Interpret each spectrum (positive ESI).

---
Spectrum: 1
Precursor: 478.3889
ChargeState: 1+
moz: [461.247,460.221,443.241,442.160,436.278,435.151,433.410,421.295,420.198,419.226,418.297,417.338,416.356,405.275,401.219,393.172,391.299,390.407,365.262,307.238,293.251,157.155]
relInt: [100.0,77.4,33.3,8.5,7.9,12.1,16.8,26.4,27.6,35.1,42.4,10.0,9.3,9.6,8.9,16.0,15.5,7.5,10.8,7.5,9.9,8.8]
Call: Tentative composition C29H52NO4+. Elutes at 1944 s.

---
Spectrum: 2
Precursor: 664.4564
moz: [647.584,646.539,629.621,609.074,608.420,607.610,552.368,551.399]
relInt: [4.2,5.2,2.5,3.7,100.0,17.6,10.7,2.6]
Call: Tentative composition C42H64O4P+. The selected precursor is its M+1 isotope peak. Elutes at 1935 s.

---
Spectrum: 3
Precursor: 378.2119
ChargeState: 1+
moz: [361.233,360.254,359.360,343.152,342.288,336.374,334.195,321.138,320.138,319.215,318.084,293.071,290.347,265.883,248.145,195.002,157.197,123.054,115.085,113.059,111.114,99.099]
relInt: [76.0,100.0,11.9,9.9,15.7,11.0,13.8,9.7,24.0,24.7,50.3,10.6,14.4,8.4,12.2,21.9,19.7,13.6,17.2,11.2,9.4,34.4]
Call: Tentative composition C17H32NO8+. This scan alone may not settle the call. Elutes at 1934 s.

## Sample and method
Organism: Homo sapiens
Mass spectrometer: LTQ Velos ETD
Clinical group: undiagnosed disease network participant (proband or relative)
Material: blood plasma
Method: LC-MS/MS lipidomics positive mode
Study: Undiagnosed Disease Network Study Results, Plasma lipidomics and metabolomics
